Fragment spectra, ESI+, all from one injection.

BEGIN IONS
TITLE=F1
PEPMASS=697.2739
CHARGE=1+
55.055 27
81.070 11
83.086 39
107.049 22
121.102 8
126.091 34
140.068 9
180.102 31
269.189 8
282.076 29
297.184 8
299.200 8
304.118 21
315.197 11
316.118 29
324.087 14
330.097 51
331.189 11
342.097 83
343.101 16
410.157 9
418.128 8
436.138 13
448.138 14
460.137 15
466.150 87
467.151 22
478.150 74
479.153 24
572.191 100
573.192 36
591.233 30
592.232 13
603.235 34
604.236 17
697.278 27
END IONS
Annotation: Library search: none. No confident formula. By mass alone: 83.086 C6H11+, 81.070 C6H9+, 55.055 C4H7+. Elutes at 280 s.

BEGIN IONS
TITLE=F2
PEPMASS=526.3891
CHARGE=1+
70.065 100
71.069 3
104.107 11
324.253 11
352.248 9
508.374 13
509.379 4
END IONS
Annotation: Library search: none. No confident formula. By mass alone: 104.107 C5H14NO+, 70.065 C4H8N+. Often a marker: 70.065 (proline immonium); isomers are possible. Elutes at 286 s.

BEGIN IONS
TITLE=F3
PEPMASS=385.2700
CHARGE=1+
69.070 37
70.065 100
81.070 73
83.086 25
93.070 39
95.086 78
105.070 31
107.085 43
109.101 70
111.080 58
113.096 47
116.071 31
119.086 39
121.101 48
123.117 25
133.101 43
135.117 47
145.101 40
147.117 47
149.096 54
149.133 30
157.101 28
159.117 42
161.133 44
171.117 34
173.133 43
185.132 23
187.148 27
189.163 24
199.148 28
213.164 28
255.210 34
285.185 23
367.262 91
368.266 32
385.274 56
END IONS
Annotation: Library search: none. No confident formula. By mass alone: 173.133 C13H17+, 171.117 C13H15+, 161.133 C12H17+, 159.117 C12H15+, 157.101 C12H13+, 149.133 C11H17+, 147.117 C11H15+, 145.101 C11H13+, 135.117 C10H15+, 123.117 C9H15+, 119.086 C9H11+, 116.071 C5H10NO2+, 109.101 C8H13+, 107.085 C8H11+, 105.070 C8H9+, 95.086 C7H11+, 93.070 C7H9+, 83.086 C6H11+, 81.070 C6H9+, 70.065 C4H8N+, 69.070 C5H9+. Often a marker: 70.065 (proline immonium); isomers are possible. Elutes at 295 s.

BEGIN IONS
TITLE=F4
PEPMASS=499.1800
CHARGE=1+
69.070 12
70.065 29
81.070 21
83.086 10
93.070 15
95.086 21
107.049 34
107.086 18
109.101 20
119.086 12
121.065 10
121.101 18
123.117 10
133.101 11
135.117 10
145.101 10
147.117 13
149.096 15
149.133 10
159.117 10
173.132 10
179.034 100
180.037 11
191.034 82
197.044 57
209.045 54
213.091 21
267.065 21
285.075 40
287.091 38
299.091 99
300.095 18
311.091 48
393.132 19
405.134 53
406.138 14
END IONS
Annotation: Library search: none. No confident formula. By mass alone: 173.132 C13H17+, 159.117 C12H15+, 149.133 C11H17+, 147.117 C11H15+, 145.101 C11H13+, 135.117 C10H15+, 123.117 C9H15+, 119.086 C9H11+, 109.101 C8H13+, 107.086 C8H11+, 95.086 C7H11+, 93.070 C7H9+, 83.086 C6H11+, 81.070 C6H9+, 70.065 C4H8N+, 69.070 C5H9+. Often a marker: 70.065 (proline immonium); isomers are possible. Elutes at 295 s.

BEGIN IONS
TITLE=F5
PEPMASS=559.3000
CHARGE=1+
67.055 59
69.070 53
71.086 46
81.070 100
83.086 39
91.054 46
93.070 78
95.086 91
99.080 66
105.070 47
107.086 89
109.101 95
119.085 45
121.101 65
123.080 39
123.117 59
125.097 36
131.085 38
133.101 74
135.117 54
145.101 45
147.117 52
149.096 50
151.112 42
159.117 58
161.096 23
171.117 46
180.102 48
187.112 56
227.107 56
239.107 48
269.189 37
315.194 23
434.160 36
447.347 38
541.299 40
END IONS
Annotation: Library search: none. No confident formula. By mass alone: 171.117 C13H15+, 159.117 C12H15+, 147.117 C11H15+, 145.101 C11H13+, 135.117 C10H15+, 131.085 C10H11+, 125.097 C8H13O+, 123.117 C9H15+, 119.085 C9H11+, 109.101 C8H13+, 107.086 C8H11+, 105.070 C8H9+, 95.086 C7H11+, 93.070 C7H9+, 91.054 C7H7+, 83.086 C6H11+, 81.070 C6H9+, 71.086 C5H11+, 69.070 C5H9+, 67.055 C5H7+. Often a marker: 91.054 (benzyl or tropylium); isomers are possible. Elutes at 297 s.

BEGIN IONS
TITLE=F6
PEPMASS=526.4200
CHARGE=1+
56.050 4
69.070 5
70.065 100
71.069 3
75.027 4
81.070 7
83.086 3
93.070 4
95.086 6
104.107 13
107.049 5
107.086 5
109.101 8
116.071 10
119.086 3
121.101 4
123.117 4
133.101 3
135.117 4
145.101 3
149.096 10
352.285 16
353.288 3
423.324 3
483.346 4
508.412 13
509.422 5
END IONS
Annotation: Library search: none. Tentative formulas, best first: C29H56N3O5+, score 0.62. Top candidate: [M+H]+ of C29H55N3O5. Under C29H56N3O5+: main product ions: 508.412 C29H54N3O4+, 352.285 C21H38NO3+, 149.096 C10H13O+, 123.117 C9H15+, 116.071 C5H10NO2+, 109.101 C8H13+, 107.086 C8H11+, 107.049 C7H7O+, 104.107 C5H14NO+, 95.086 C7H11+, 93.070 C7H9+, 81.070 C6H9+, 70.065 C4H8N+, 69.070 C5H9+. Elutes at 302 s.

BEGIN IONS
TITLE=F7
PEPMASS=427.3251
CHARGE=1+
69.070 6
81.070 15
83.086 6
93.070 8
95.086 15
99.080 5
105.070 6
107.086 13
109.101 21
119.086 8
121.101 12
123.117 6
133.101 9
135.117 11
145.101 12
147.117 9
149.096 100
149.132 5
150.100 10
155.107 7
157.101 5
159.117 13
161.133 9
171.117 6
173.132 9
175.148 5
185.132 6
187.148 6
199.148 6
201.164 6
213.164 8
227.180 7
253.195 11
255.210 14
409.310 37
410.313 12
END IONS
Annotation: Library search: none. No confident formula. By mass alone: 173.132 C13H17+, 171.117 C13H15+, 161.133 C12H17+, 159.117 C12H15+, 157.101 C12H13+, 149.132 C11H17+, 147.117 C11H15+, 145.101 C11H13+, 135.117 C10H15+, 123.117 C9H15+, 119.086 C9H11+, 109.101 C8H13+, 107.086 C8H11+, 105.070 C8H9+, 95.086 C7H11+, 93.070 C7H9+, 83.086 C6H11+, 81.070 C6H9+, 69.070 C5H9+. Elutes at 303 s.

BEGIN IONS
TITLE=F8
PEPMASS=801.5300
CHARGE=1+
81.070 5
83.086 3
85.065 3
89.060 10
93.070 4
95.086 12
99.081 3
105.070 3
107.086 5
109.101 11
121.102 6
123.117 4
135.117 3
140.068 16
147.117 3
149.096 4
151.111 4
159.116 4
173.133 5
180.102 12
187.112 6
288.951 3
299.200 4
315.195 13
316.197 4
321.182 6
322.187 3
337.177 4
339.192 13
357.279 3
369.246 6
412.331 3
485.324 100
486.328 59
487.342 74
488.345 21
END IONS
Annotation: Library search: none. No confident formula. By mass alone: 109.101 C8H13+, 95.086 C7H11+, 89.060 C4H9O2+, 81.070 C6H9+. Elutes at 305 s.

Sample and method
Organism or sample type: Rattus norvegicus
Instrument: Q Exactive
Preparation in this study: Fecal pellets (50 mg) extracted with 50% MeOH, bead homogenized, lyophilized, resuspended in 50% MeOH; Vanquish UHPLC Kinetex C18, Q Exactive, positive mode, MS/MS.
Material: feces
Study: ONR RatStudy
Repository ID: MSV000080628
